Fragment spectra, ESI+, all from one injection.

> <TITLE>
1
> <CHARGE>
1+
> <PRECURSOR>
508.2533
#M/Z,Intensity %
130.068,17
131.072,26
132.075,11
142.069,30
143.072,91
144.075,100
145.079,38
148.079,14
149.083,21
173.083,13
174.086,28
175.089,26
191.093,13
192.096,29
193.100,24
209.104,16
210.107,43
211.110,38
Fragments with one fitting formula: 173.083 C9H9N4+, 149.083 C7H9N4+. Formula: undetermined. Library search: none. RT 1.6 min.

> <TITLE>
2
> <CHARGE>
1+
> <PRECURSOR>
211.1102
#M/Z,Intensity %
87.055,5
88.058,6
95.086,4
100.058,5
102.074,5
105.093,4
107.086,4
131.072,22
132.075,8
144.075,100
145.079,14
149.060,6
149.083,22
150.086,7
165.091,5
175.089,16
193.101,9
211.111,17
Precursor loses 2 H2O to 175.089. Formula: undetermined. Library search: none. RT 1.7 min.

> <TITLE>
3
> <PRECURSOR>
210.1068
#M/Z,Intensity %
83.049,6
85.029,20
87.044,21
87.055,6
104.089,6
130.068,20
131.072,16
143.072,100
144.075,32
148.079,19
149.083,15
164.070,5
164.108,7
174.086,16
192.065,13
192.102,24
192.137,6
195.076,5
Precursor loses 2 H2O to 174.086. Formula: undetermined. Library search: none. RT 1.7 min.

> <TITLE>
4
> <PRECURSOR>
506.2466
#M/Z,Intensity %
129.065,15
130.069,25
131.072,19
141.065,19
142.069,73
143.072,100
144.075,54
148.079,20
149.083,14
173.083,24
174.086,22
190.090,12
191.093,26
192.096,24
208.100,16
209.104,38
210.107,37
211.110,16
Fragments with one fitting formula: 173.083 C9H9N4+, 149.083 C7H9N4+. Formula: undetermined. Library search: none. RT 1.7 min.

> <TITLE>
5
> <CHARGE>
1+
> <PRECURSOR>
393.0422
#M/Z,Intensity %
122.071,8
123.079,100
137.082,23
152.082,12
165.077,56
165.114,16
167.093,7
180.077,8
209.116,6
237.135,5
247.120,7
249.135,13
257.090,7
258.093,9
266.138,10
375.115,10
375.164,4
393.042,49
Fragments with one fitting formula: 167.093 C7H11N4O+, 165.114 C8H13N4+, 152.082 C7H10N3O+, 137.082 C6H9N4+, 122.071 C6H8N3+. Ranked ion formulas (unconfirmed): C16H14ClN4O4S+ (59% of fragment height). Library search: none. RT 1.8 min.

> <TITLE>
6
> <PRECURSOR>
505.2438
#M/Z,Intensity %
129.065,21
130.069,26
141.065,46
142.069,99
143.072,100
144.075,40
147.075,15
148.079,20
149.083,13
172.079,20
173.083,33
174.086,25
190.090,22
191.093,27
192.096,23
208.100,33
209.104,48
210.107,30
Fragments with one fitting formula: 173.083 C9H9N4+, 149.083 C7H9N4+. Formula: undetermined. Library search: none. RT 2.0 min.

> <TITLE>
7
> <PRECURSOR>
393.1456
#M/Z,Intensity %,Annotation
123.079,7,
139.072,6,C3H11N2O4+
140.075,4,
166.091,7,
167.095,7,
211.084,5,
239.079,6,
240.083,9,C15H11FNO+ (C4H11NO5 lost)
241.086,5,
256.086,14,C11H13FN2O4+•
257.090,74,C11H15NO6+•
258.093,100,C15H13FNO2+ (C4H9NO4 lost)
259.097,44,
260.100,7,
375.112,7,
375.160,5,
393.144,32,C19H22FN2O6+ precursor
Tentative composition C19H22FN2O6+. RT 2.1 min.

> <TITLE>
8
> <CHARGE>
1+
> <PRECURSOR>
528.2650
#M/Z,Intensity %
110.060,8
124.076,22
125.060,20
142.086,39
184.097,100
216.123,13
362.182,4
Ranked ion formulas (unconfirmed): C22H42NO13+ (90% of fragment height). If C22H42NO13+: assigned ions: 362.182 C16H28NO8+, 216.123 C10H18NO4+, 184.097 C9H14NO3+, 125.060 C7H9O2+. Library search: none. RT 2.4 min.

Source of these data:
Source given for the study: environmental samples
Mass spectrometer: Q Exactive
Study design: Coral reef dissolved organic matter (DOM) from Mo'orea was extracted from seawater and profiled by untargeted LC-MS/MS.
Setting: coral reef, Mo'orea
Material: seawater DOM (PPL extract)
Method: Q Exactive LC-MS/MS, PPL extract
Data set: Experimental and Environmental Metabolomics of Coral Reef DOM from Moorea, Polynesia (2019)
